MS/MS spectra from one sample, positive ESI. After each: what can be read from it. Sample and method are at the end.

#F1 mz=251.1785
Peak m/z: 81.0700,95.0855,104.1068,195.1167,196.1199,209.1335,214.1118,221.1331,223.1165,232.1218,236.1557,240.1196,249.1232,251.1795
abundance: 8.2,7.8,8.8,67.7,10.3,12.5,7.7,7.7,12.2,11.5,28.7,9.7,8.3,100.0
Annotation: Composition C19H23+; not identified further. This scan alone may not settle the call. Observed at 3.8 min.
Annotated peaks: 81.0700 C6H9+ | 95.0855 C7H11+ | 195.1167 C15H15+ (loss of C4H8) | 209.1335 C16H17+ (loss of C3H6) | 221.1331 C17H17+ (loss of C2H6) | 236.1557 C18H20+• | 251.1795 precursor

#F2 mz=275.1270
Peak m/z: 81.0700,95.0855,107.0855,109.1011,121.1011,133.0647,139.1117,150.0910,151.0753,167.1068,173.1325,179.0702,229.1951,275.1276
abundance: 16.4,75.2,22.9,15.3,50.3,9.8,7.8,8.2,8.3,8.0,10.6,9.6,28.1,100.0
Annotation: Tentative composition C16H19O4+. Observed at 3.9 min.
Annotated peaks: 81.0700 C6H9+ | 95.0855 C7H11+ | 107.0855 C8H11+ | 109.1011 C8H13+ | 133.0647 C9H9O+ | 139.1117 C9H15O+ | 151.0753 C9H11O2+ | 167.1068 C10H15O2+ | 173.1325 C13H17+ | 179.0702 C10H11O3+ (loss of C6H8O) | 275.1276 precursor

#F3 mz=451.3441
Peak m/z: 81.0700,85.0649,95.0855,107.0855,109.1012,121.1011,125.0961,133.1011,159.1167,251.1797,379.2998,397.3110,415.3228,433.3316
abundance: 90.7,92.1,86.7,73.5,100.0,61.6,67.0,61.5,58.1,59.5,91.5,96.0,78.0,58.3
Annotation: C27H47O5+; most likely C27H46O5 as [M+H]+. No structure assigned. Likely class: Steroids and steroid derivatives. Observed at 3.9 min.
Annotated peaks: 81.0700 C6H9+ | 85.0649 C5H9O+ | 95.0855 C7H11+ | 107.0855 C8H11+ | 109.1012 C8H13+ | 125.0961 C8H13O+ | 133.1011 C10H13+ | 159.1167 C12H15+ | 379.2998 C27H39O+ (loss of H8O4) | 397.3110 C27H41O2+ (loss of 3 H2O) | 415.3228 C27H43O3+ (loss of 2 H2O) | 433.3316 C27H45O4+ (loss of H2O)

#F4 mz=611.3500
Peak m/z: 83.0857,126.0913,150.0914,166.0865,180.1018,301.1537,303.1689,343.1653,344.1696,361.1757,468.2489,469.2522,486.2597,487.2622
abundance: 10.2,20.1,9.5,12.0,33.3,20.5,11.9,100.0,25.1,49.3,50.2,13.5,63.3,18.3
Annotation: Small ions: 83.0857 C6H11+. Observed at 4.1 min.

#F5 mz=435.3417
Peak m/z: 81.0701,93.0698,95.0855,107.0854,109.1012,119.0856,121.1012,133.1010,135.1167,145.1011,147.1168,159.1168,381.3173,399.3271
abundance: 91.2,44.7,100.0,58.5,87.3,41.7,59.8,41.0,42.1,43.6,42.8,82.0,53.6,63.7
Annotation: Small ions: 159.1168 C12H15+, 147.1168 C11H15+, 145.1011 C11H13+, 135.1167 C10H15+, 133.1010 C10H13+, 119.0856 C9H11+, 109.1012 C8H13+, 107.0854 C8H11+, 95.0855 C7H11+, 93.0698 C7H9+, 81.0701 C6H9+. Observed at 4.1 min.

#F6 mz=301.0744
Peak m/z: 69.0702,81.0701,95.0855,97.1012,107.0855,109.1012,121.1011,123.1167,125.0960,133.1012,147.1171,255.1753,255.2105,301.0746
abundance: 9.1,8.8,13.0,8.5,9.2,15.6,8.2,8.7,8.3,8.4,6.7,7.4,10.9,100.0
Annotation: Tentative composition C18H15NaOP+. This ion alone may not settle the call. Observed at 4.2 min.

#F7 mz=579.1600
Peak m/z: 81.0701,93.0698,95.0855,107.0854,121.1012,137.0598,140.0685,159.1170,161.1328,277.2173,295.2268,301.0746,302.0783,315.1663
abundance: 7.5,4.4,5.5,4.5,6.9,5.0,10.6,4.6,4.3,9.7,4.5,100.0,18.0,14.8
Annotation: Small ions: 95.0855 C7H11+, 81.0701 C6H9+. Observed at 4.2 min.

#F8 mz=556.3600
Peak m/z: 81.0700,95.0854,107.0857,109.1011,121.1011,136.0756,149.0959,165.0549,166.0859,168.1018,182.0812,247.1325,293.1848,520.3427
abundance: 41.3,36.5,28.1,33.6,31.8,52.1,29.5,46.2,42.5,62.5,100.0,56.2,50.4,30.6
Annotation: Tentative composition C33H50NO6+. Observed at 4.2 min.
Annotated peaks: 81.0700 C6H9+ | 95.0854 C7H11+ | 107.0857 C8H11+ | 109.1011 C8H13+ | 136.0756 C8H10NO+ | 149.0959 C10H13O+ | 165.0549 C9H9O3+ | 166.0859 C9H12NO2+ | 168.1018 C9H14NO2+ | 182.0812 C9H12NO3+ | 247.1325 C15H19O3+ | 520.3427 C33H46NO4+ (loss of 2 H2O)

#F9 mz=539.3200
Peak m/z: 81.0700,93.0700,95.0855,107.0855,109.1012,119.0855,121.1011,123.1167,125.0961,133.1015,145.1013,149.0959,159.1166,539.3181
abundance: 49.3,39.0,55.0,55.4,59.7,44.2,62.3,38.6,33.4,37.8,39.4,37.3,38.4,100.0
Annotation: Tentative composition C29H47O9+. Observed at 4.2 min.
Annotated peaks: 81.0700 C6H9+ | 93.0700 C7H9+ | 95.0855 C7H11+ | 107.0855 C8H11+ | 109.1012 C8H13+ | 119.0855 C9H11+ | 123.1167 C9H15+ | 125.0961 C8H13O+ | 133.1015 C10H13+ | 145.1013 C11H13+ | 149.0959 C10H13O+ | 159.1166 C12H15+ | 539.3181 precursor

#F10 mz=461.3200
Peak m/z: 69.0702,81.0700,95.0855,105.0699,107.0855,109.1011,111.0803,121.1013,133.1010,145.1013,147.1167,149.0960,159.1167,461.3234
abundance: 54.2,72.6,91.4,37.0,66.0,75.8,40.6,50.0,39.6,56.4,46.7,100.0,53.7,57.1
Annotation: Small ions: 159.1167 C12H15+, 147.1167 C11H15+, 145.1013 C11H13+, 133.1010 C10H13+, 109.1011 C8H13+, 107.0855 C8H11+, 105.0699 C8H9+, 95.0855 C7H11+, 81.0700 C6H9+, 69.0702 C5H9+. Observed at 4.2 min.

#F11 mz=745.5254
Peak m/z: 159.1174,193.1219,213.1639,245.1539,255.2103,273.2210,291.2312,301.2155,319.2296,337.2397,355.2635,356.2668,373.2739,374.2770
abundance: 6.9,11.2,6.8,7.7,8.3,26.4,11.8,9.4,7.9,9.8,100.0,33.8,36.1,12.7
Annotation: Small ions: 159.1174 C12H15+. Observed at 4.3 min.

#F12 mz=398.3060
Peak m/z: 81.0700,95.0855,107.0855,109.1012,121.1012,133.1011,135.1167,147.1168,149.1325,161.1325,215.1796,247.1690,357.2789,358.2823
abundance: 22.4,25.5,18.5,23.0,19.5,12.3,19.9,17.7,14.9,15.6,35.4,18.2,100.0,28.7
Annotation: Tentative composition C26H40NO2+. Observed at 4.5 min.
Candidates for C26H43NO4 [M+H-2H2O]+, with the chance of each: CC(=O)NC1CC2CC(O)CCC2(C)C2CCC3(C)C(C(C)CCC(=O)O)CCC3C12 (0.10) | CC(=O)NC1CCC2(C)C(C1)CC(O)C1C2CCC2(C)C(C(C)CCC(=O)O)CCC12 (in silico) (0.07) | none of these (0.83)
Annotated peaks: 81.0700 C6H9+ | 95.0855 C7H11+ | 107.0855 C8H11+ | 109.1012 C8H13+ | 133.1011 C10H13+ | 135.1167 C10H15+ | 147.1168 C11H15+ | 149.1325 C11H17+ | 161.1325 C12H17+ | 215.1796 C16H23+ | 247.1690 C16H23O2+ | 357.2789 C24H37O2+ (loss of C2H3N)

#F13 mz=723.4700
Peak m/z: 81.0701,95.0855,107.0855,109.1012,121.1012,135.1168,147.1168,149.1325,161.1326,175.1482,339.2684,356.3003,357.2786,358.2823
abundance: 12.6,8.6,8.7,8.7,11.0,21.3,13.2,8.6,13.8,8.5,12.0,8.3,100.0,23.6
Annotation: Small ions: 161.1326 C12H17+, 149.1325 C11H17+, 147.1168 C11H15+, 135.1168 C10H15+, 109.1012 C8H13+, 107.0855 C8H11+, 95.0855 C7H11+, 81.0701 C6H9+. Observed at 4.5 min.

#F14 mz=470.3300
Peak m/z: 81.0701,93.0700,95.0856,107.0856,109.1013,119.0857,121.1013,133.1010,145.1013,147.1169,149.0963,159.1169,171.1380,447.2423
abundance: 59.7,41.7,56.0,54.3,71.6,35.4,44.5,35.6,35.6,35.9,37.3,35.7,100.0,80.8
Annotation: Small ions: 159.1169 C12H15+, 147.1169 C11H15+, 145.1013 C11H13+, 133.1010 C10H13+, 119.0857 C9H11+, 109.1013 C8H13+, 107.0856 C8H11+, 95.0856 C7H11+, 93.0700 C7H9+, 81.0701 C6H9+. Observed at 4.6 min.

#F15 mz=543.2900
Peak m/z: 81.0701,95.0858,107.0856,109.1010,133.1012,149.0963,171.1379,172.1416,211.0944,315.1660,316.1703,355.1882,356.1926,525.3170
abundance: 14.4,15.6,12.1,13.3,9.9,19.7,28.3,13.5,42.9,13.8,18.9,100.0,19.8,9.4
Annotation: Small ions: 133.1012 C10H13+, 109.1010 C8H13+, 107.0856 C8H11+, 95.0858 C7H11+, 81.0701 C6H9+. Observed at 4.6 min.

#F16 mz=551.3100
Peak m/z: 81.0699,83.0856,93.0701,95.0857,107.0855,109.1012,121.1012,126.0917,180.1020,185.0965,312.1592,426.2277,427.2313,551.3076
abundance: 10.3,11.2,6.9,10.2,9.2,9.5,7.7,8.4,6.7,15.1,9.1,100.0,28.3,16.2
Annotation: Small ions: 109.1012 C8H13+, 107.0855 C8H11+, 95.0857 C7H11+, 93.0701 C7H9+, 83.0856 C6H11+, 81.0699 C6H9+. Observed at 4.7 min.

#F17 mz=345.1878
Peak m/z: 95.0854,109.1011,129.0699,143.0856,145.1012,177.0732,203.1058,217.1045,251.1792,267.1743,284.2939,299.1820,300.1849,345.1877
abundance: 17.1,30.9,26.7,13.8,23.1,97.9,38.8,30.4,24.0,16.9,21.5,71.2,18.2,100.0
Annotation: C21H29O2S+; most likely C21H28O2S as [M+H]+. No structure assigned. Observed at 4.9 min.
Annotated peaks: 95.0854 C7H11+ | 109.1011 C8H13+ | 129.0699 C10H9+ | 143.0856 C11H11+ | 145.1012 C11H13+ | 177.0732 C11H13S+ | 203.1058 C13H15O2+ | 217.1045 C14H17S+ | 251.1792 C19H23+ (loss of C2H6O2S) | 267.1743 C19H23O+ (loss of C2H6OS) | 299.1820 C20H27S+ (loss of CH2O2) | 345.1877 precursor

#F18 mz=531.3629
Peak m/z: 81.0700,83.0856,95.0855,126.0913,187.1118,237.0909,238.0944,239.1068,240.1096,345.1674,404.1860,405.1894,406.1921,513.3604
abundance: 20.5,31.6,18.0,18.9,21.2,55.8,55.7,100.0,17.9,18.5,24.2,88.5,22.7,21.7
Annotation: Small ions: 95.0855 C7H11+, 83.0856 C6H11+, 81.0700 C6H9+. Observed at 4.9 min.

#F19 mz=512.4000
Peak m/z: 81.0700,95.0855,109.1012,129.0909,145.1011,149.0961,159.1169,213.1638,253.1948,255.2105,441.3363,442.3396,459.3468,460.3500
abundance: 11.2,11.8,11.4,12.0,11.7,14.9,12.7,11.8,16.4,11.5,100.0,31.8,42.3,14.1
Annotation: Small ions: 159.1169 C12H15+, 145.1011 C11H13+, 109.1012 C8H13+, 95.0855 C7H11+, 81.0700 C6H9+. Observed at 4.9 min.

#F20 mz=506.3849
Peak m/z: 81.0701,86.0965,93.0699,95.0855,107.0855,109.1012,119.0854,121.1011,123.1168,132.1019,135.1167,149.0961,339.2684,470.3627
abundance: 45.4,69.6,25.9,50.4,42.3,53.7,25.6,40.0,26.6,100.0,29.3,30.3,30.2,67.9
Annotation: Tentatively Ile-CDCA, CCC(C)C(NC(=O)CCC(C)C1CCC2C3C(O)CC4CC(O)CCC4(C)C3CCC12C)C(=O)O or a related isomer (C30H51NO5, [M+H]+). Likely class: Steroids and steroid derivatives. Observed at 5.0 min.
Annotated peaks: 81.0701 C6H9+ | 86.0965 C5H12N+ | 93.0699 C7H9+ | 95.0855 C7H11+ | 107.0855 C8H11+ | 109.1012 C8H13+ | 119.0854 C9H11+ | 123.1168 C9H15+ | 132.1019 C6H14NO2+ | 135.1167 C10H15+ | 149.0961 C10H13O+ | 470.3627 C30H48NO3+ (loss of 2 H2O)

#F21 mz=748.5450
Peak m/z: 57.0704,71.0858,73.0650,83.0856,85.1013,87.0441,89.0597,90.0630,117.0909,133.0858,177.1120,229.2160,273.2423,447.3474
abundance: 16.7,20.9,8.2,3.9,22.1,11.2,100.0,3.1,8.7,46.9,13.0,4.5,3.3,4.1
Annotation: Tentatively CCCCCCCCCCOCCOCCOCCOCCOCCOCCOCCOCCOCCOCCOCCOCCOCCO or a related isomer (C36H74O14, [M+NH4]+). Likely class: Organooxygen compounds. Observed at 5.2 min.
Candidates for C36H74O14 [M+NH4]+, with the chance of each: CCCCCCCCCCOCCOCCOCCOCCOCCOCCOCCOCCOCCOCCOCCOCCOCCO (0.61) | none of these (0.39)
Annotated peaks: 57.0704 C4H9+ | 71.0858 C5H11+ | 73.0650 C4H9O+ | 85.1013 C6H13+ | 87.0441 C4H7O2+ | 89.0597 C4H9O2+ | 117.0909 C6H13O2+ | 133.0858 C6H13O3+ | 177.1120 C8H17O4+ | 229.2160 C14H29O2+

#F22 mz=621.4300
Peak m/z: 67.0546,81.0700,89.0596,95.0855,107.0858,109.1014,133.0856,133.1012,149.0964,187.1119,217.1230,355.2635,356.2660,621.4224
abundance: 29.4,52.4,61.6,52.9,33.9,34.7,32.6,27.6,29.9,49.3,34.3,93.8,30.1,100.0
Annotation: Small ions: 133.1012 C10H13+, 109.1014 C8H13+, 107.0858 C8H11+, 95.0855 C7H11+, 89.0596 C4H9O2+, 81.0700 C6H9+, 67.0546 C5H7+. Commonly read as 89.0596 (polyethylene glycol unit), though other structures fit. Observed at 5.2 min.

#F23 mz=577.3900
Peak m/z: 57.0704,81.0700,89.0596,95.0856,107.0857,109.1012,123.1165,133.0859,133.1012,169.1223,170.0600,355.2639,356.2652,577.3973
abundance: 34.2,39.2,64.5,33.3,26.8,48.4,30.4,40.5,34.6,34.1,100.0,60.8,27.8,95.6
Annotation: Small ions: 133.1012 C10H13+, 123.1165 C9H15+, 109.1012 C8H13+, 107.0857 C8H11+, 95.0856 C7H11+, 89.0596 C4H9O2+, 81.0700 C6H9+, 57.0704 C4H9+. Commonly read as 89.0596 (polyethylene glycol unit), though other structures fit. Observed at 5.2 min.

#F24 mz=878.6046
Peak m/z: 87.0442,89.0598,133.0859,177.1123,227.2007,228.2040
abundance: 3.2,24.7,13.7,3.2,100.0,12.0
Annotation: [M+NH4]+ of C42H84O17; probably CCCCCCCCCCCC(=O)OCCOCCOCCOCCOCCOCCOCCOCCOCCOCCOCCOCCOCCOCCOCCO or a near isomer. Likely class: Fatty Acyls. Observed at 5.3 min.
Candidates for C42H84O17 [M+NH4]+, with the chance of each: CCCCCCCCCCCC(=O)OCCOCCOCCOCCOCCOCCOCCOCCOCCOCCOCCOCCOCCOCCOCCO (0.75) | none of these (0.25)
Annotated peaks: 89.0598 C4H9O2+ | 133.0859 C6H13O3+ | 227.2007 C14H27O2+

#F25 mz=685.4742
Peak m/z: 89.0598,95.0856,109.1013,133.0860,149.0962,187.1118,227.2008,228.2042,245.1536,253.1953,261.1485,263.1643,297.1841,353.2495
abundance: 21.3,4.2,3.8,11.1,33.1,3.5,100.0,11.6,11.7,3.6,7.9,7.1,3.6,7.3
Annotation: Small ions: 89.0598 C4H9O2+. Commonly read as 89.0598 (polyethylene glycol unit), though other structures fit. Formula candidates: C34H69O13+ (94% of fragment height). Observed at 5.3 min.

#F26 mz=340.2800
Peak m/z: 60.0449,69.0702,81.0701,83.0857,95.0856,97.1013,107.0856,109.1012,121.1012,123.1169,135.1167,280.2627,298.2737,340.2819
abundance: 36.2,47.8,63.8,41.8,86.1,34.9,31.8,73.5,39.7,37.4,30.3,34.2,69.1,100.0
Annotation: Small ions: 135.1167 C10H15+, 123.1169 C9H15+, 109.1012 C8H13+, 107.0856 C8H11+, 97.1013 C7H13+, 95.0856 C7H11+, 83.0857 C6H11+, 81.0701 C6H9+, 69.0702 C5H9+, 60.0449 C2H6NO+. Observed at 5.5 min.

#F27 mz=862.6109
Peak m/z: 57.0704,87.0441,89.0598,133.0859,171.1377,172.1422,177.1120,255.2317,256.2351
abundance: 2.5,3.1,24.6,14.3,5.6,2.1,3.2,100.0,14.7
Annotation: [M+NH4]+ of C42H84O16; probably CCCCCCCCCCCCCC(=O)OCCOCCOCCOCCOCCOCCOCCOCCOCCOCCOCCOCCOCCOCCO or a near isomer. Likely class: Fatty Acyls. Observed at 5.5 min.
Candidates for C42H84O16 [M+NH4]+, with the chance of each: CCCCCCCCCCCCCC(=O)OCCOCCOCCOCCOCCOCCOCCOCCOCCOCCOCCOCCOCCOCCO (0.76) | none of these (0.24)
Annotated peaks: 89.0598 C4H9O2+ | 133.0859 C6H13O3+ | 171.1377 C10H19O2+ | 255.2317 C16H31O2+

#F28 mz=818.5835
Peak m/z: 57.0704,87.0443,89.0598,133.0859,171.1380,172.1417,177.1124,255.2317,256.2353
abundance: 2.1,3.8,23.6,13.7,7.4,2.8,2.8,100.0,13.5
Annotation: [M+NH4]+ of C40H80O15; probably CCCCCCCCCCCCCC(=O)OCCOCCOCCOCCOCCOCCOCCOCCOCCOCCOCCOCCOCCO or a near isomer. Likely class: Fatty Acyls. Observed at 5.5 min.
Candidates for C40H80O15 [M+NH4]+, with the chance of each: CCCCCCCCCCCCCC(=O)OCCOCCOCCOCCOCCOCCOCCOCCOCCOCCOCCOCCOCCO (0.77) | none of these (0.23)
Annotated peaks: 89.0598 C4H9O2+ | 133.0859 C6H13O3+ | 171.1380 C10H19O2+ | 255.2317 C16H31O2+

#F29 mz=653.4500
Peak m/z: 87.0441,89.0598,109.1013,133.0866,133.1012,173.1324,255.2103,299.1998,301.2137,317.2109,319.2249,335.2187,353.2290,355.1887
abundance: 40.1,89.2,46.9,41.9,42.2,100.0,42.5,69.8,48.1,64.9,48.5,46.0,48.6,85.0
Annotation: Small ions: 173.1324 C13H17+, 133.1012 C10H13+, 133.0866 C6H13O3+, 109.1013 C8H13+, 89.0598 C4H9O2+, 87.0441 C4H7O2+. Commonly read as 133.0866 (polyethylene glycol unit), 89.0598 (polyethylene glycol unit), though other structures fit. Observed at 5.6 min.

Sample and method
Source: Rattus norvegicus
Acquired on: Q Exactive
Material: feces
Data set: ONR RatStudy
Repository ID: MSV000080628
